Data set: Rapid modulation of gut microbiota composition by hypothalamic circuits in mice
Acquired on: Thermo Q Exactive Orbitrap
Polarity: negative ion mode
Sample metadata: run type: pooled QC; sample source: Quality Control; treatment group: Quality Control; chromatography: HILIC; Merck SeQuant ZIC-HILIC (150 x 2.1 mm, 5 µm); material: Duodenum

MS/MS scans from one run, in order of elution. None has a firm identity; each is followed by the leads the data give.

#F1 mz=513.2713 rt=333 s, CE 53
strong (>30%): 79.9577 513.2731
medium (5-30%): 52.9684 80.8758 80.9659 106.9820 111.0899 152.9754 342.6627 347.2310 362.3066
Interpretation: C26H42NO7S-; most likely C26H43NO7S as [M-H]-. No structure assigned. Class: Steroids and steroid derivatives. The selected precursor is its M+1 isotope peak.

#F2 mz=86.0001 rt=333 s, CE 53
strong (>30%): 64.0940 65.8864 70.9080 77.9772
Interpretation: Reads as inorganic or metal-containing ion.

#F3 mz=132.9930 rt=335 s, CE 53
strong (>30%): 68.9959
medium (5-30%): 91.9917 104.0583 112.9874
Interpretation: Ion formula probably C7HO3-. This scan alone may not settle the call. Some main peaks are unassigned, so the spectrum may be mixed.

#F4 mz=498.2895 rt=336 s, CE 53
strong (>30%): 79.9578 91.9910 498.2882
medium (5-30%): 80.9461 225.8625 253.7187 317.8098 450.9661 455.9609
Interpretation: Ion formula probably C26H44NO6S-.
Chance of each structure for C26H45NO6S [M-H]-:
30% Taurodeoxycholic acid, CC(CCC(=O)NCCS(=O)(=O)O)C1CCC2C3CCC4CC(O)CCC4(C)C3CC(O)C12C
70% something else

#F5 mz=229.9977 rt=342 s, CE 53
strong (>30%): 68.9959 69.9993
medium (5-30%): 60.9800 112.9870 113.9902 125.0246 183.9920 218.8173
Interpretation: Ion formula probably C4H3F6O4-. The selected precursor is its M+1 isotope peak.

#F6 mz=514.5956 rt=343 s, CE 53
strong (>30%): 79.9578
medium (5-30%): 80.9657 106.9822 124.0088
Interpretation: Reads as inorganic or metal-containing ion. The spectrum may be mixed.

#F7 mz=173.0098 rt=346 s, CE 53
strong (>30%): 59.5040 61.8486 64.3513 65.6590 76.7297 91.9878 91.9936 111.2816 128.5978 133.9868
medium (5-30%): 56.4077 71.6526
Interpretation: Ion formula probably C6H5O6-. This scan alone may not settle the call. Some main peaks are unassigned, so the spectrum may be mixed.

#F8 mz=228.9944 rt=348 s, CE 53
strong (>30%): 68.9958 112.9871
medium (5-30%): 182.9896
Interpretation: Ion formula probably C4H3F6O4-.

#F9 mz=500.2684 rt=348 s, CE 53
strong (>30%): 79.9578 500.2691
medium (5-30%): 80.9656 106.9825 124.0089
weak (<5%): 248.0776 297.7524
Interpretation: [M-H]- of C25H43NO7S; probably CC(CC(=O)NCCS(=O)(=O)O)C1CCC2C3C(O)CC4CC(O)CCC4(C)C3CC(O)C12C or a near isomer. Class: Steroids and steroid derivatives.
Chance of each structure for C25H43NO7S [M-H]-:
16% CC(CC(=O)NCCS(=O)(=O)O)C1CCC2C3C(O)CC4CC(O)CCC4(C)C3CC(O)C12C
4% CC(CC(=O)NCCS(=O)(=O)O)C1CCC2C3C(O)C(O)C4CC(O)CCC4(C)C3CCC12C (in silico)
3% CC12CCC(O)CC1CC(O)C1C2CC(O)C2(C)C(CCCC(=O)NCCS(=O)(=O)O)CCC12
77% something else

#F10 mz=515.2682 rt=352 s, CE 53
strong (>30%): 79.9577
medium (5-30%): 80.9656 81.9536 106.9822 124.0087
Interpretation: Ion formula probably C26H43O8S-. Class: Steroids and steroid derivatives. The spectrum may be mixed.
Chance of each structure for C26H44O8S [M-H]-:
22% CC(CCC(=O)OCCS(=O)(=O)O)C1CCC2C3C(O)CC4CC(O)CCC4(C)C3CC(O)C12C
3% CC(CCC(=O)OCCS(=O)(=O)O)C1CCC2C3C(O)C(O)C4CC(O)CCC4(C)C3CCC12C (in silico)
75% something else

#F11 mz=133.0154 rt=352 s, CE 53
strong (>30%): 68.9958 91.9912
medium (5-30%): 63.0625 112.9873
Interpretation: Ion formula probably C5HN4O-. This scan alone may not settle the call. Some main peaks are unassigned, so the spectrum may be mixed. The spectrum may be mixed.

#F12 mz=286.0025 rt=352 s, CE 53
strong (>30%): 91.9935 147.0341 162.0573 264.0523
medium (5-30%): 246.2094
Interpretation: Ion formula probably C10H8NO7S-. This scan alone may not settle the call.

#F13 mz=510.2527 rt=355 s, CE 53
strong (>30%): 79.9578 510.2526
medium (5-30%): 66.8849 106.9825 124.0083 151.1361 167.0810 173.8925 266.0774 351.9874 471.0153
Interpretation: Ion formula probably C26H40NO7S-.

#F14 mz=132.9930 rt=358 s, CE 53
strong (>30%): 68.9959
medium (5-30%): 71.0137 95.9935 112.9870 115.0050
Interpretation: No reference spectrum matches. No formula scored well. Low-mass fragments fit 71.0137 C3H3O2-. The spectrum may be mixed.

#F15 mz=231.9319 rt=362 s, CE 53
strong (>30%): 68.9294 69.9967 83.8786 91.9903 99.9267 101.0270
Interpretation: Reads as inorganic or metal-containing ion. This scan alone may not settle the call.

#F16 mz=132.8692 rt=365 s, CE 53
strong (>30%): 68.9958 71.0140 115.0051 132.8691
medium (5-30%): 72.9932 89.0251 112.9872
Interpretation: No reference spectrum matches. No formula scored well. The spectrum may be mixed.

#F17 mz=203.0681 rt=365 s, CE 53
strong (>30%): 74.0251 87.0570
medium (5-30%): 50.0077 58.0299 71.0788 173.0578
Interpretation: Ion formula probably C7H11N2O5-. Class: Carboxylic acids and derivatives.
Chance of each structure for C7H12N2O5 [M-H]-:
25% 2-[[(2S)-2-acetamido-3-hydroxypropanoyl]amino]acetic acid, CC(=O)NC(CO)C(=O)NCC(=O)O
75% something else

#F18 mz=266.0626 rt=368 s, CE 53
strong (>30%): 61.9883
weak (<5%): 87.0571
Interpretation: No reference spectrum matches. Ranked ion formulas (unconfirmed): C7H12N3O8- (39% of fragment height).

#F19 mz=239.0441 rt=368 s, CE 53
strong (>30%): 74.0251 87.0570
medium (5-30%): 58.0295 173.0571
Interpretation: Tentatively 2-[[(2S)-2-acetamido-3-hydroxypropanoyl]amino]acetic acid, CC(=O)NC(CO)C(=O)NCC(=O)O or a related isomer (C7H12N2O5, [M+Cl]-).
Chance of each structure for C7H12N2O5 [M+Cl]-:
67% 2-[[(2S)-2-acetamido-3-hydroxypropanoyl]amino]acetic acid, CC(=O)NC(CO)C(=O)NCC(=O)O
33% something else

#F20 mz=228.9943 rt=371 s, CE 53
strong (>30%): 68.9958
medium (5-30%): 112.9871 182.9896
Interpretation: Ion formula probably C4H3F6O4-.

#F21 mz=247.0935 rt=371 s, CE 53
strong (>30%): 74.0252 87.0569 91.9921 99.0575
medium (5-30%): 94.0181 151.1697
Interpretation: C9H15N2O6-; most likely C9H16N2O6 as [M-H]-. No structure assigned. Class: Carboxylic acids and derivatives.

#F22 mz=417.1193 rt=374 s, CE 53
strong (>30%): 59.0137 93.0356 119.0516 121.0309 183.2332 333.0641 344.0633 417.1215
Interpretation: Ion formula probably C21H21O9-. This scan alone may not settle the call.

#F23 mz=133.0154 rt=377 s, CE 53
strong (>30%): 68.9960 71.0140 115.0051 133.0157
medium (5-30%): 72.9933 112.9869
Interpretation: Ion formula probably C5HN4O-. This scan alone may not settle the call. Some main peaks are unassigned, so the spectrum may be mixed.

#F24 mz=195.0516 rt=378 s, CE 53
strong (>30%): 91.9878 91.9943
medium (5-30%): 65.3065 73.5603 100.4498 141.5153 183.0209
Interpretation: Ion formula probably C6H11O7-. This scan alone may not settle the call. Some main peaks are unassigned, so the spectrum may be mixed.

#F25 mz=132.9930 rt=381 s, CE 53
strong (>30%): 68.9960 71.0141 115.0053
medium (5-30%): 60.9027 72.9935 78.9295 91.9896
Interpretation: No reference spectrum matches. No formula scored well. Low-mass fragments fit 71.0141 C3H3O2-. The spectrum may be mixed.
